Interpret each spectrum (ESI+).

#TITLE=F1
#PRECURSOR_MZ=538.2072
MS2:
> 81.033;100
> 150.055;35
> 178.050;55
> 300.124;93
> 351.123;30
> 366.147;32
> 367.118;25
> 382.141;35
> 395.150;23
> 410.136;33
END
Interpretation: Small ions: 81.033 C5H5O+.

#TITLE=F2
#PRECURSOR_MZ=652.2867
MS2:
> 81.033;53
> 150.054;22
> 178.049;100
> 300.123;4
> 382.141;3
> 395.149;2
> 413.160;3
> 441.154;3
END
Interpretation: Small ions: 81.033 C5H5O+. Formula candidates: C30H48NNaO11P+, score 0.18.

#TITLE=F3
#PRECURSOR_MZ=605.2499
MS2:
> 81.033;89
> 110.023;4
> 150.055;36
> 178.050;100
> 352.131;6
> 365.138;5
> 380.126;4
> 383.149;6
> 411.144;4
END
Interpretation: [M+H]+ of C33H36N2O9; a weak lead is COc1ccc(C2C(C(=O)N3CCC=CC3=O)C(C(=O)N3CCC=CC3=O)C2c2cc(OC)c(OC)c(OC)c2)cc1OC or something close to it.
Assigned peaks: m/z 81.033 C5H5O+; m/z 110.023 C5H4NO2+; m/z 150.055 C8H8NO2+; m/z 178.050 C9H8NO3+; m/z 365.138 C22H21O5+; m/z 383.149 C22H23O6+; m/z 411.144 C23H23O7+
Structure candidates for C33H36N2O9 [M+H]+, most likely first: 0.34 COc1ccc(C2C(C(=O)N3CCC=CC3=O)C(C(=O)N3CCC=CC3=O)C2c2cc(OC)c(OC)c(OC)c2)cc1OC; 0.08 COc1ccc(C2C(C(=O)N3CCC=CC3=O)C(c3cc(OC)c(OC)c(OC)c3)C2C(=O)N2CCC=CC2=O)cc1OC; 0.58 other

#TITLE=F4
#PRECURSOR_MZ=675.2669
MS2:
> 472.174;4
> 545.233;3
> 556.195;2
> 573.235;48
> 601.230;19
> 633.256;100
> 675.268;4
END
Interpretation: Formula candidates: C35H39N4O10+, score 0.36.

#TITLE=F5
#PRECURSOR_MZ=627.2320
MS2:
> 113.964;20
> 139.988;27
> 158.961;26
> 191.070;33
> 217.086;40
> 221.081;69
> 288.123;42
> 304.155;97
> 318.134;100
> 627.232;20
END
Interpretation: [M+Na]+ of C33H36N2O9; best candidate, uncertain: COc1ccc(C2C(C(=O)N3CCC=CC3=O)C(c3cc(OC)c(OC)c(OC)c3)C2C(=O)N2CCC=CC2=O)cc1OC. A better scan would help confirm this.
Assigned peaks: m/z 191.070 C11H11O3+; m/z 217.086 C13H13O3+; m/z 221.081 C12H13O4+; m/z 288.123 C16H18NO4+; m/z 304.155 C17H22NO4+; m/z 318.134 C17H20NO5+; m/z 627.232 precursor
Structure candidates for C33H36N2O9 [M+Na]+, most likely first: 0.56 COc1ccc(C2C(C(=O)N3CCC=CC3=O)C(c3cc(OC)c(OC)c(OC)c3)C2C(=O)N2CCC=CC2=O)cc1OC; 0.44 other

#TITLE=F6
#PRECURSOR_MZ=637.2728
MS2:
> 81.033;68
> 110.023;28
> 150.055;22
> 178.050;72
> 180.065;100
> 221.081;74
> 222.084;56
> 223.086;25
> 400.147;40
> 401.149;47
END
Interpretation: Small ions: 110.023 C5H4NO2+, 81.033 C5H5O+.

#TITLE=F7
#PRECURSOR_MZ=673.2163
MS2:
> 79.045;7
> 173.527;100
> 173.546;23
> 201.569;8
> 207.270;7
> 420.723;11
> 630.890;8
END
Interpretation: Best ion formula, uncertain: C34H38KN2O10+. Another ion of the same compound would help confirm this. Much of the strong signal is not assigned to this ion.

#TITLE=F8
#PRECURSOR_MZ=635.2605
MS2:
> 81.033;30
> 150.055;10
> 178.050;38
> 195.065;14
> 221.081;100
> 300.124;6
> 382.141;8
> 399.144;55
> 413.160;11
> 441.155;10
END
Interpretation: Best ion formula, uncertain: C34H39N2O10+.
Assigned peaks: m/z 81.033 C5H5O+; m/z 150.055 C8H8NO2+; m/z 178.050 C9H8NO3+; m/z 195.065 C10H11O4+; m/z 221.081 C12H13O4+; m/z 413.160 C26H23NO4+•; m/z 441.155 C24H25O8+
Structure candidates for C34H38N2O10 [M+H]+, most likely first: 0.14 Piplartine-dimer A, COc1cc(C2C(C(=O)N3CCC=CC3=O)C(c3cc(OC)c(OC)c(OC)c3)C2C(=O)N2CCC=CC2=O)cc(OC)c1OC; 0.86 other

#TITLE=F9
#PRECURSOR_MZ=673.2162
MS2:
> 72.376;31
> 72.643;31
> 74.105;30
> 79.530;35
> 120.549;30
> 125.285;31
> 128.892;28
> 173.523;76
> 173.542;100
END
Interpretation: Best ion formula, uncertain: C34H38KN2O10+. Another ion of the same compound would help confirm this. Much of the strong signal is not assigned to this ion.

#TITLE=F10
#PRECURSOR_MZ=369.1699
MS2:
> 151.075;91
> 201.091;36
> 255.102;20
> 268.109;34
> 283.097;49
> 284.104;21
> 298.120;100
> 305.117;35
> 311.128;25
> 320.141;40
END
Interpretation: [M+H-H2O]+ of C22H26O6; best candidate, uncertain: eudesmin, COc1ccc(C2OCC3C(c4ccc(OC)c(OC)c4)OCC23)cc1OC.
Assigned peaks: m/z 151.075 C9H11O2+; m/z 201.091 C13H13O2+; m/z 255.102 C16H15O3+; m/z 268.109 C17H16O3+•; m/z 284.104 C17H16O4+•; m/z 305.117 C20H17O3+ (C2H8O2 lost); m/z 320.141 C21H20O3+•
Structure candidates for C22H26O6 [M+H-H2O]+, most likely first: 0.55 eudesmin, COc1ccc(C2OCC3C(c4ccc(OC)c(OC)c4)OCC23)cc1OC; 0.45 other

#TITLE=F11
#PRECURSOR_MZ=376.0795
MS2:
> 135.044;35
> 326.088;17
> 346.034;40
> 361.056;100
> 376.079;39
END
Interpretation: C19H15NNaO6+; most likely C19H15NO6 as [M+Na]+. No structure assigned.
Assigned peaks: m/z 135.044 C8H7O2+; m/z 361.056 C18H12NNaO6+•; m/z 376.079 precursor
Structure candidates for C19H15NO6 [M+Na]+, most likely first: 0.17 Rugosinone, COc1ccc(C(=O)c2nccc3cc4c(cc23)OCO4)c(O)c1OC; 0.83 other

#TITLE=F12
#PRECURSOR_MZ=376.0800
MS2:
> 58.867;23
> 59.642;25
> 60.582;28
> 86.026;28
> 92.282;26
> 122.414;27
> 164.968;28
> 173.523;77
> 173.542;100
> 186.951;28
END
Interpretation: Best ion formula, uncertain: C19H15NNaO6+. A better scan would help confirm this. Much of the strong signal is not assigned to this ion.

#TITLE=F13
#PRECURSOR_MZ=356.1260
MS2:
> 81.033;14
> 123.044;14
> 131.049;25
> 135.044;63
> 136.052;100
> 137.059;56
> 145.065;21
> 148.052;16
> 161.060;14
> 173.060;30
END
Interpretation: Formula candidates: C16H23NO6P+, score 0.69. If C16H23NO6P+: main product ions: 173.060 C11H9O2+, 161.060 C10H9O2+, 145.065 C10H9O+, 137.059 C8H9O2+, 135.044 C8H7O2+, 131.049 C9H7O+, 123.044 C7H7O2+, 81.033 C5H5O+.

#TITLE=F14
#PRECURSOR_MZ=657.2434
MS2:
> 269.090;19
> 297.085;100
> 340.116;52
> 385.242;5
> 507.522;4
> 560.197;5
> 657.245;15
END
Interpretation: Best ion formula, uncertain: C34H38N2NaO10+.
Assigned peaks: m/z 269.090 C13H14N2NaO3+; m/z 297.085 C16H13N2O4+; m/z 657.245 precursor

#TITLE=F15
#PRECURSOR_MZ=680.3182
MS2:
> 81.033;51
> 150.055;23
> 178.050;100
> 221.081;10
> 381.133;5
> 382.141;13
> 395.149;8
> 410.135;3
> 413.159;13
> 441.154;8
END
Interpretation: Small ions: 81.033 C5H5O+. Formula candidates: C36H46N3O10+, score 0.14.

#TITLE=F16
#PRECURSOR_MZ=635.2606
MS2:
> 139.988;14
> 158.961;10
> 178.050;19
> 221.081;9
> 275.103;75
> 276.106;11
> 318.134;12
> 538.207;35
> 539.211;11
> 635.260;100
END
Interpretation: [2M+H]+ of C17H19NO5, probably Piperlongumine, COc1cc(C=CC(=O)N2CCC=CC2=O)cc(OC)c1OC. Another ion of the same compound would help confirm this.
Assigned peaks: m/z 178.050 C9H8NO3+; m/z 221.081 C12H13O4+; m/z 275.103 C14H15N2O4+; m/z 538.207 C29H32NO9+ (C5H7NO lost); m/z 635.260 precursor

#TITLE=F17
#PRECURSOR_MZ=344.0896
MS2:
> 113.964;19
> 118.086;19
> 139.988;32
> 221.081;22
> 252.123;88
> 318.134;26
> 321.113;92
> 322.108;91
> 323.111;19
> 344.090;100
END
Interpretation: Small ions: 118.086 C5H12NO2+.

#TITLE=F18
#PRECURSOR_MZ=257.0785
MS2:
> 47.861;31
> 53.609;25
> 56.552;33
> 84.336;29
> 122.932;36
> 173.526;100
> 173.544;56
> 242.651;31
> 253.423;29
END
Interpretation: Composition C13H14NaO4+; not identified further. Another ion of the same compound would help confirm this. Much of the strong signal is not assigned to this ion.

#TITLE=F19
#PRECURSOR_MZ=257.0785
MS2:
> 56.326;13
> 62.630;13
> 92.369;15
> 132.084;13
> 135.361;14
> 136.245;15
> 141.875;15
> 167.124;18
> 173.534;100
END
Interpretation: Composition C13H14NaO4+; not identified further. Another ion of the same compound would help confirm this. Much of the strong signal is not assigned to this ion.

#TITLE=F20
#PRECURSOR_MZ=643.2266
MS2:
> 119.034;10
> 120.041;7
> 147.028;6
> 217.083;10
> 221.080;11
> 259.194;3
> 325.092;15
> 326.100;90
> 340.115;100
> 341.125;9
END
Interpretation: Small ions: 147.028 C5H7O5+, 119.034 C4H7O4+. Formula candidates: C33H36N2NaO10+, score 0.27.

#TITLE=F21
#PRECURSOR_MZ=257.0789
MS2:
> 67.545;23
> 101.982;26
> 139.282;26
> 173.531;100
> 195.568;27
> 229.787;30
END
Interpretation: Composition C13H14NaO4+; not identified further. Another ion of the same compound would help confirm this. Much of the strong signal is not assigned to this ion.

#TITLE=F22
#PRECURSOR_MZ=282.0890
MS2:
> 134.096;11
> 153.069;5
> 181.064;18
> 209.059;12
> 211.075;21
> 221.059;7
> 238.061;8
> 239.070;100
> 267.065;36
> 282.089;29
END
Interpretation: Small ions: 134.096 C9H12N+. Formula candidates: C14H17ClNO3+, score 0.11.

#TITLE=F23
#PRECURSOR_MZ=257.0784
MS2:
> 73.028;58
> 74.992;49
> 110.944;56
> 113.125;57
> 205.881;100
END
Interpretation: Composition C13H14NaO4+; not identified further. Another ion of the same compound would help confirm this. Much of the strong signal is not assigned to this ion.

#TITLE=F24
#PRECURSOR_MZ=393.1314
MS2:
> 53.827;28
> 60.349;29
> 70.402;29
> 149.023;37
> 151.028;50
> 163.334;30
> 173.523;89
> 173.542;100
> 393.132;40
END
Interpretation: Composition C21H22NaO6+; not identified further. Another ion of the same compound would help confirm this. Much of the strong signal is not assigned to this ion.

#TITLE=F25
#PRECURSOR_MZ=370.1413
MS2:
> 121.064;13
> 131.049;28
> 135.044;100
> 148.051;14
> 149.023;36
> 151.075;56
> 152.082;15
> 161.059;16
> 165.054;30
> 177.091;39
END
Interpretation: Reads as calcium adduct ion (CaC15H26N2O6+).

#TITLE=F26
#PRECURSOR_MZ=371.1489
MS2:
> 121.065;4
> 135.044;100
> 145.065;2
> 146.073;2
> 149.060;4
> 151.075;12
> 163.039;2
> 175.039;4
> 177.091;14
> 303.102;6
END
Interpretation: [M+H]+ of C21H22O6; best candidate, uncertain: Kusunokinin, COc1ccc(CC2COC(=O)C2Cc2ccc3c(c2)OCO3)cc1OC.
Assigned peaks: m/z 135.044 C8H7O2+; m/z 149.060 C9H9O2+; m/z 151.075 C9H11O2+; m/z 175.039 C10H7O3+; m/z 177.091 C11H13O2+
Structure candidates for C21H22O6 [M+H]+, most likely first: 0.68 Kusunokinin, COc1ccc(CC2COC(=O)C2Cc2ccc3c(c2)OCO3)cc1OC; 0.04 COc1ccc(CC2COC(=O)C2Cc2cccc3c2OCO3)cc1OC; 0.28 other

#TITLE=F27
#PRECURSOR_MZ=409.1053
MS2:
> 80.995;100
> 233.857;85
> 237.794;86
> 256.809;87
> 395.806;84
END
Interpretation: Composition C21H22KO6+; not identified further. Another ion of the same compound would help confirm this. Much of the strong signal is not assigned to this ion.

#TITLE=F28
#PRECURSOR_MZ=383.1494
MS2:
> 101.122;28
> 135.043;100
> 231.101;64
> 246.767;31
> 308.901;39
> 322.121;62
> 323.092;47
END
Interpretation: Best ion formula, uncertain: C22H23O6+.

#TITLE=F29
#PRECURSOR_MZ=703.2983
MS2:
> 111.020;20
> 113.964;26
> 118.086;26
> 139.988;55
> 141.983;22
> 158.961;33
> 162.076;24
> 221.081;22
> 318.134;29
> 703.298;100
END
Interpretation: Small ions: 162.076 C6H12NO4+, 118.086 C5H12NO2+.

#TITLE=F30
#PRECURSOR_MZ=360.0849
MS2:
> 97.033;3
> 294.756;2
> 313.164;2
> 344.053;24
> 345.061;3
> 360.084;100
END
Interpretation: Formula candidates: C19H13F3NO3+, score 0.77.
